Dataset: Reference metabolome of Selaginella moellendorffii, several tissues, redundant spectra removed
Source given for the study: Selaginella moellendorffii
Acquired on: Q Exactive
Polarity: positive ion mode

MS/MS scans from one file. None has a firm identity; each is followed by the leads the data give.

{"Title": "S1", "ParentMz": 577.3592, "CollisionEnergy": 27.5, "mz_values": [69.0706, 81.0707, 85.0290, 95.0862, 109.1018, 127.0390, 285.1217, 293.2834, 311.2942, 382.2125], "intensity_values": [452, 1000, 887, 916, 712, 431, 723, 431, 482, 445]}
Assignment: Fragments with one fitting formula: 127.0390 C6H7O3+, 109.1018 C8H13+, 95.0862 C7H11+, 85.0290 C4H5O2+, 69.0706 C5H9+.

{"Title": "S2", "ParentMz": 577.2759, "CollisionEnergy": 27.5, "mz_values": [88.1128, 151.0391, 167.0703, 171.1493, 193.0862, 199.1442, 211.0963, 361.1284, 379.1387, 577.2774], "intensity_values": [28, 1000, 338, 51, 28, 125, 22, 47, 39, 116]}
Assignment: Candidate ion formulas, none certain: C29H41N2O10+ (score 0.74, explains 97%). Assuming C29H41N2O10+: fragments: 361.1284 C19H21O7+, 199.1442 C10H19N2O2+, 171.1493 C9H19N2O+, 167.0703 C9H11O3+, 151.0391 C8H7O3+.

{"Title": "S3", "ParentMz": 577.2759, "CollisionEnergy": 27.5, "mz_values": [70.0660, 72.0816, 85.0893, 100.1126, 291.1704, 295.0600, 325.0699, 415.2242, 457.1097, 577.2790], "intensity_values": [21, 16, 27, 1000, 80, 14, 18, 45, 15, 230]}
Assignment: Fragments with one fitting formula: 100.1126 C6H14N+. Candidate ion formulas, none certain: C29H41N2O10+ (score 0.32, explains 69%).

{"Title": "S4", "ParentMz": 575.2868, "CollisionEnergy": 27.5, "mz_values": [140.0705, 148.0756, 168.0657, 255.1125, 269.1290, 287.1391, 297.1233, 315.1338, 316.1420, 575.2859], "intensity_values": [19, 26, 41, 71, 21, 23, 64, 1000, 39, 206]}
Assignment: Candidate ion formulas, none certain: C32H39N4O6+ (score 0.16, explains 100%).

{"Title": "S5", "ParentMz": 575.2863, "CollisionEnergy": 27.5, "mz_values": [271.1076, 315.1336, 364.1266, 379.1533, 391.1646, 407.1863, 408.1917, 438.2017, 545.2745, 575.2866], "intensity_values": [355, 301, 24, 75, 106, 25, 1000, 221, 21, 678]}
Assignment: Ion C32H39N4O6+, likely [M+H]+ of C32H38N4O6; structure open. (p = 0.73).
Peaks:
- 271.1076 C15H15N2O3+
- 315.1336 C17H19N2O4+
- 391.1646 C23H23N2O4+
- 408.1917 C23H26N3O4+
- 438.2017 C24H28N3O5+
- 575.2866 C32H39N4O6+ precursor

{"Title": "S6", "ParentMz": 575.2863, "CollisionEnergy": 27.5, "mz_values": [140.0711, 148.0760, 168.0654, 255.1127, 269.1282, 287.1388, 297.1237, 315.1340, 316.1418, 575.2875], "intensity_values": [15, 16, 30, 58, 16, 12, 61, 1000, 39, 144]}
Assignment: Candidate ion formulas, none certain: C32H39N4O6+ (score 0.13, explains 100%).

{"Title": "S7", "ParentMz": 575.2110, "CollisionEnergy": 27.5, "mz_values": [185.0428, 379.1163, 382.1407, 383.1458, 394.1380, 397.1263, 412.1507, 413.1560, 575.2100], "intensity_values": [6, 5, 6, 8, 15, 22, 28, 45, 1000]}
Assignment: Ion C27H36NaO12+, likely [M+Na]+ of C27H36O12; structure open. (p = 0.96).
Peaks:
- 185.0428 C6H10NaO5+
- 379.1163 C20H20NaO6+
- 382.1407 C20H23NaO6+•
- 394.1380 C21H23NaO6+•
- 397.1263 C20H22NaO7+
- 412.1507 C21H25NaO7+•
- 575.2100 C27H36NaO12+ precursor

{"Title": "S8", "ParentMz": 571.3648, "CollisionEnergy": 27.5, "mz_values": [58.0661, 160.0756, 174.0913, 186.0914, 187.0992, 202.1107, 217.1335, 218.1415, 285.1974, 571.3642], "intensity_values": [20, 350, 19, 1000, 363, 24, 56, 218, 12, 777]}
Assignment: Fragments with one fitting formula: 160.0756 C10H10NO+. Candidate ion formulas, none certain: C35H47N4O3+ (score 0.14, explains 96%).

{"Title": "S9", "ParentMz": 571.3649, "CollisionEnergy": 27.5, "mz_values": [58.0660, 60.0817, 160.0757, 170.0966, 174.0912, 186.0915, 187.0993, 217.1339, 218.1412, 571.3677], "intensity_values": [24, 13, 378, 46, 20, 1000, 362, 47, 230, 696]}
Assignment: Candidate ion formulas, none certain: C35H47N4O3+ (score 0.14, explains 92%).

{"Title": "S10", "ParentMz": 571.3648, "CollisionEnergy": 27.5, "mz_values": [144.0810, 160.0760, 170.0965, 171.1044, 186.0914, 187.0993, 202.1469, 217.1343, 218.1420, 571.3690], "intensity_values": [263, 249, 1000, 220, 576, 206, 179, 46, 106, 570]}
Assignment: Fragments with one fitting formula: 170.0965 C12H12N+, 144.0810 C10H10N+. Candidate ion formulas, none certain: C35H47N4O3+ (score 0.13, explains 89%).

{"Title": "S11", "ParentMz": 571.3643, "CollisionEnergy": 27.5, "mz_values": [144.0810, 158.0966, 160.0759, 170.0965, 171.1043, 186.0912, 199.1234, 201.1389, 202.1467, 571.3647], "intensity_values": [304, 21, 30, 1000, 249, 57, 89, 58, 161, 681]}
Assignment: Fragments with one fitting formula: 170.0965 C12H12N+, 144.0810 C10H10N+. Candidate ion formulas, none certain: C35H47N4O3+ (score 0.16, explains 97%).

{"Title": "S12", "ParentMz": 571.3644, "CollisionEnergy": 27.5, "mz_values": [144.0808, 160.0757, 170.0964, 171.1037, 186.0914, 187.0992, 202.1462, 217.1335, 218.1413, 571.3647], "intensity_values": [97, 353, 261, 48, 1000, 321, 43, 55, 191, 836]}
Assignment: Fragments with one fitting formula: 170.0964 C12H12N+, 144.0808 C10H10N+. Candidate ion formulas, none certain: C35H47N4O3+ (score 0.16, explains 95%).

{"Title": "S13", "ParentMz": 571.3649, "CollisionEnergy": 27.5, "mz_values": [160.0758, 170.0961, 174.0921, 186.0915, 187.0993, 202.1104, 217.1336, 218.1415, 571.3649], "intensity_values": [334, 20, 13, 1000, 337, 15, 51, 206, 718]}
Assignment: Candidate ion formulas, none certain: C35H47N4O3+ (score 0.17, explains 100%).

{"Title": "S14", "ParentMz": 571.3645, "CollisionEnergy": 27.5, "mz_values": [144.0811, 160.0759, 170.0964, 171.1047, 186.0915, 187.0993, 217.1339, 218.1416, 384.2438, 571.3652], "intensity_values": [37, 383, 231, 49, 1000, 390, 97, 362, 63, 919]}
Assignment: Fragments with one fitting formula: 170.0964 C12H12N+. Candidate ion formulas, none certain: C35H47N4O3+ (score 0.16, explains 98%).

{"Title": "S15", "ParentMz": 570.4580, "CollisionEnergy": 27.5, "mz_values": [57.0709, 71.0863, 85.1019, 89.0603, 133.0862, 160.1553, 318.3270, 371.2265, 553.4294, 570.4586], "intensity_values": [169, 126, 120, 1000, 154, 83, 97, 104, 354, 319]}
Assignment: [M+NH4]+ of C29H60O9; a weak lead is CCCCCCCCCCCCCOCCOCCOCCOCCOCCOCCOCCOCCO or something close to it. Likely class: Organooxygen compounds. (p = 0.51).
Peaks:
- 57.0709 C4H9+
- 71.0863 C5H11+
- 85.1019 C6H13+
- 89.0603 C4H9O2+
- 133.0862 C6H13O3+
- 570.4586 C29H64NO9+ precursor
Possible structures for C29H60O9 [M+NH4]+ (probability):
- CCCCCCCCCCCCCOCCOCCOCCOCCOCCOCCOCCOCCO, p=0.51
- CC(C)CCCCCCCCCCOCCOCCOCCOCCOCCOCCOCCOCCO, p=0.05
- CCCCCCCCCCCC(C)OCCOCCOCCOCCOCCOCCOCCOCCO, p=0.04
- none of these, p=0.40

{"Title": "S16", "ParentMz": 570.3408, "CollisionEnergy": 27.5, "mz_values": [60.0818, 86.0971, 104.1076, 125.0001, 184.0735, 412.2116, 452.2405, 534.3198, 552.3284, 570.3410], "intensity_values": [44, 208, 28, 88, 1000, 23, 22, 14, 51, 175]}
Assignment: Tentatively the lipid LPC 18:1;O3 (C26H52NO10P, [M+H]+). (p = 0.92).
Peaks:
- 60.0818 C3H10N+
- 86.0971 C5H12N+
- 125.0001 C2H6O4P+
- 184.0735 C5H15NO4P+
- 570.3410 C26H53NO10P+ precursor

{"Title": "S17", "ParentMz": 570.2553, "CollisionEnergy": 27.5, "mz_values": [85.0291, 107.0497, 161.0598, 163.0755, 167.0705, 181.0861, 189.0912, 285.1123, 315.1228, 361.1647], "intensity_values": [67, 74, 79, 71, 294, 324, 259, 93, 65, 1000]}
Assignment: [M+NH4]+ of C27H36O12; a weak lead is COc1cc(C2Oc3c(OC)cc(CCCO)cc3C2COC2OC(CO)C(O)C(O)C2O)cc(OC)c1O or something close to it. Likely class: 2-arylbenzofuran flavonoids. (p = 0.52).
Peaks:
- 85.0291 C4H5O2+
- 107.0497 C7H7O+
- 161.0598 C10H9O2+
- 163.0755 C10H11O2+
- 167.0705 C9H11O3+
- 181.0861 C10H13O3+
- 189.0912 C12H13O2+
- 285.1123 C17H17O4+
- 315.1228 C18H19O5+
- 361.1647 C20H25O6+
Possible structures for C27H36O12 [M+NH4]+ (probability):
- COc1cc(C2Oc3c(OC)cc(CCCO)cc3C2COC2OC(CO)C(O)C(O)C2O)cc(OC)c1O, p=0.29
- none of these, p=0.71

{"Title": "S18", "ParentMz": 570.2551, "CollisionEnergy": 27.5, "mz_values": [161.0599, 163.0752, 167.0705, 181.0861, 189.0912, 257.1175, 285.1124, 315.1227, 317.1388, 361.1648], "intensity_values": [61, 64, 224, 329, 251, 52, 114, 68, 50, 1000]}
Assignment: [M+NH4]+ of C27H36O12; a weak lead is COc1cc(C2Oc3c(OC)cc(CCCO)cc3C2COC2OC(CO)C(O)C(O)C2O)cc(OC)c1O or something close to it. Likely class: 2-arylbenzofuran flavonoids. (p = 0.52).
Peaks:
- 161.0599 C10H9O2+
- 163.0752 C10H11O2+
- 167.0705 C9H11O3+
- 181.0861 C10H13O3+
- 189.0912 C12H13O2+
- 257.1175 C16H17O3+
- 285.1124 C17H17O4+
- 315.1227 C18H19O5+
- 317.1388 C18H21O5+
- 361.1648 C20H25O6+
Possible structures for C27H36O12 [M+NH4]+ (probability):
- COc1cc(C2Oc3c(OC)cc(CCCO)cc3C2COC2OC(CO)C(O)C(O)C2O)cc(OC)c1O, p=0.29
- none of these, p=0.71

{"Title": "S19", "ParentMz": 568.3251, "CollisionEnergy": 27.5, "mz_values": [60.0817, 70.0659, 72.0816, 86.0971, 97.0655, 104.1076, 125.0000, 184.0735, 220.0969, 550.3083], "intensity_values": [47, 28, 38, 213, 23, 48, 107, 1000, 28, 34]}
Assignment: Tentatively the lipid PC 18:1;O2 (C26H50NO10P, [M+H]+). (p = 0.88).
Peaks:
- 60.0817 C3H10N+
- 86.0971 C5H12N+
- 104.1076 C5H14NO+
- 125.0000 C2H6O4P+
- 184.0735 C5H15NO4P+

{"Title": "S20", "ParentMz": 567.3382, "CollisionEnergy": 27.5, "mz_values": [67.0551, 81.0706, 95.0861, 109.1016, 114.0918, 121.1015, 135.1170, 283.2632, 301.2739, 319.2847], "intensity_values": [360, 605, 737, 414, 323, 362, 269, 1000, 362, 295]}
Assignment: Fragments with one fitting formula: 135.1170 C10H15+, 121.1015 C9H13+, 114.0918 C6H12NO+, 109.1016 C8H13+, 95.0861 C7H11+.

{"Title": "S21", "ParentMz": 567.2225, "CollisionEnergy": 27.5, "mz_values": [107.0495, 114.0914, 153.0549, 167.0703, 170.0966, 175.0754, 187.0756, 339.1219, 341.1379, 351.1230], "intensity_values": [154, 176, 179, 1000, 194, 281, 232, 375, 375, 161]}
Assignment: Tentative composition C31H35O10+. (p = 0.77).
Peaks:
- 107.0495 C7H7O+
- 153.0549 C8H9O3+
- 167.0703 C9H11O3+
- 175.0754 C11H11O2+
- 187.0756 C12H11O2+
- 341.1379 C20H21O5+
- 351.1230 C21H19O5+

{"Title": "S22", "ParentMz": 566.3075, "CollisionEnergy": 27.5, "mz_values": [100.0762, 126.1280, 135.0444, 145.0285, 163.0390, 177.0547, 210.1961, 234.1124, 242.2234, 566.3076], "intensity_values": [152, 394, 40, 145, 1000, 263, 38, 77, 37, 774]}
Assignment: Candidate ion formulas, none certain: C28H44N3O9+ (score 0.82, explains 100%). Top candidate: [M+H]+ of C28H43N3O9. Assuming C28H44N3O9+: assigned ions: 234.1124 C13H16NO3+, 177.0547 C10H9O3+, 163.0390 C9H7O3+, 145.0285 C9H5O2+, 135.0444 C8H7O2+, 126.1280 C8H16N+, 100.0762 C5H10NO+.

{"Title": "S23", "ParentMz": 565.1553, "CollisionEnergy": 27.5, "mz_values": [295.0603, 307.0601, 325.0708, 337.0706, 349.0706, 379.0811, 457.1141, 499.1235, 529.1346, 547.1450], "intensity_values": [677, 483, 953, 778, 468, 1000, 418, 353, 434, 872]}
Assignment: The ion is C26H29O14+. Likely class: Flavonoids. (p = 1.00).
Peaks:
- 295.0603 C17H11O5+
- 307.0601 C18H11O5+
- 325.0708 C18H13O6+
- 337.0706 C19H13O6+
- 457.1141 C23H21O10+
- 499.1235 C25H23O11+ (loss of CH6O3)
- 529.1346 C26H25O12+ (loss of 2 H2O)
- 547.1450 C26H27O13+ (loss of H2O)

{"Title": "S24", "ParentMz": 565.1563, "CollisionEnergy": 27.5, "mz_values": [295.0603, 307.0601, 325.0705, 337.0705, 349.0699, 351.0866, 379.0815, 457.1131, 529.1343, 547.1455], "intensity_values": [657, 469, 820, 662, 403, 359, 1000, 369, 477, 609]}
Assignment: The ion is C26H29O14+. Likely class: Flavonoids. (p = 1.00).
Peaks:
- 295.0603 C17H11O5+
- 307.0601 C18H11O5+
- 325.0705 C18H13O6+
- 337.0705 C19H13O6+
- 351.0866 C20H15O6+
- 457.1131 C23H21O10+
- 529.1343 C26H25O12+ (loss of 2 H2O)
- 547.1455 C26H27O13+ (loss of H2O)

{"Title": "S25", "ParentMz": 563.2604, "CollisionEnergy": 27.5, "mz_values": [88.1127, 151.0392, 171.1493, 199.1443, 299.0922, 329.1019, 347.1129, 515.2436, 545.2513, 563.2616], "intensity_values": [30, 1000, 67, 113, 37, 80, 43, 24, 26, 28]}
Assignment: Candidate ion formulas, none certain: C28H39N2O10+ (score 0.77, explains 92%). Assuming C28H39N2O10+: main product ions: 347.1129 C18H19O7+, 329.1019 C18H17O6+, 199.1443 C10H19N2O2+, 171.1493 C9H19N2O+, 151.0392 C8H7O3+.

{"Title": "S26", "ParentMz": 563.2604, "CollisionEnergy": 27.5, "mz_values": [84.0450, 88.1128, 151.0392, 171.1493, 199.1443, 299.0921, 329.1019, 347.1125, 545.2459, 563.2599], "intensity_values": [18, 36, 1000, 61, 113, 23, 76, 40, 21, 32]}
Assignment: Candidate ion formulas, none certain: C28H39N2O10+ (score 0.77, explains 93%). Assuming C28H39N2O10+: peaks explained: 347.1125 C18H19O7+, 329.1019 C18H17O6+, 199.1443 C10H19N2O2+, 171.1493 C9H19N2O+, 151.0392 C8H7O3+.

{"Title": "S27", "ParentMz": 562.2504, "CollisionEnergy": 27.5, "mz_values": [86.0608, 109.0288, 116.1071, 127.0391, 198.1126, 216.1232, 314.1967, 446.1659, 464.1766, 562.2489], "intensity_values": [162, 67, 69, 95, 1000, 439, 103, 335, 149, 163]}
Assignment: Candidate ion formulas, none certain: C25H40NO13+ (score 0.86, explains 92%). Assuming C25H40NO13+: fragment formulas: 464.1766 C19H30NO12+, 446.1659 C19H28NO11+, 314.1967 C16H28NO5+, 216.1232 C10H18NO4+, 198.1126 C10H16NO3+, 127.0391 C6H7O3+, 109.0288 C6H5O2+.

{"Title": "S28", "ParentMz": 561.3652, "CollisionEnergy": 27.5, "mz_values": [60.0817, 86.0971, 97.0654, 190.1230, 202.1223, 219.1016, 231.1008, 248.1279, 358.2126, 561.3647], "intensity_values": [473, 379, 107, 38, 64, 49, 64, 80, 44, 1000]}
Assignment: Fragments with one fitting formula: 97.0654 C6H9O+, 86.0971 C5H12N+. Often a marker: 86.0971 (leucine or isoleucine immonium); isomers are possible.

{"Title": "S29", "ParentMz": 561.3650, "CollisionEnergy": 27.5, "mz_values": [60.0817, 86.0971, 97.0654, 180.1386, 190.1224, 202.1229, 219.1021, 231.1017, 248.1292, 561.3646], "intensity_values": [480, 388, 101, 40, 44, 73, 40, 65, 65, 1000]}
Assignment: Fragments with one fitting formula: 97.0654 C6H9O+, 86.0971 C5H12N+. Often a marker: 86.0971 (leucine or isoleucine immonium); isomers are possible.

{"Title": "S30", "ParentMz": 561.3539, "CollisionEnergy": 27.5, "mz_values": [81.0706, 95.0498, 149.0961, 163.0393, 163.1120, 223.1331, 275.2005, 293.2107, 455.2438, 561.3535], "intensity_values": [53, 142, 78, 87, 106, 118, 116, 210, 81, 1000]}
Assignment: Fragments with one fitting formula: 163.1120 C11H15O+, 149.0961 C10H13O+, 95.0498 C6H7O+, 81.0706 C6H9+. Candidate ion formulas, none certain: C31H49N2O7+ (score 0.42, explains 79%).

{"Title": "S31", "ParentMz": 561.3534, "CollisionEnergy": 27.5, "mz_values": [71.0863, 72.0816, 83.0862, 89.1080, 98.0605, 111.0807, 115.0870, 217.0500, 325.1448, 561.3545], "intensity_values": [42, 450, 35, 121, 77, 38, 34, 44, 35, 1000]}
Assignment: Fragments with one fitting formula: 115.0870 C5H11N2O+, 111.0807 C7H11O+, 98.0605 C5H8NO+, 89.1080 C4H13N2+, 83.0862 C6H11+.

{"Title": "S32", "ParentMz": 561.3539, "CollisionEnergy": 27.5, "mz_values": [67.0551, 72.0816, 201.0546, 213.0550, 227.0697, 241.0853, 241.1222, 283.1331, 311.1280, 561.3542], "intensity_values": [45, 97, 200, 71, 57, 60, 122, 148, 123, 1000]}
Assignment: Unassigned.

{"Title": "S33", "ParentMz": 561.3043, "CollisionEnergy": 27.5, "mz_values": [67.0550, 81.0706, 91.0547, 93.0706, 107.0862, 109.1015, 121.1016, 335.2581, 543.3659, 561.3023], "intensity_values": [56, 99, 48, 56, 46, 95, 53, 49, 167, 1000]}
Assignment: Fragments with one fitting formula: 121.1016 C9H13+, 109.1015 C8H13+, 107.0862 C8H11+, 93.0706 C7H9+, 91.0547 C7H7+. Often a marker: 91.0547 (benzyl or tropylium); isomers are possible.

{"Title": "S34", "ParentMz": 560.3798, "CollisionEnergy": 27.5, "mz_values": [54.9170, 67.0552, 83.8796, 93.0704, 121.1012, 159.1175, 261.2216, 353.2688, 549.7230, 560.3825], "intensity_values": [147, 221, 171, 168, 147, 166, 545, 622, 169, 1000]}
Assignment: Fragments with one fitting formula: 159.1175 C12H15+, 121.1012 C9H13+, 93.0704 C7H9+.
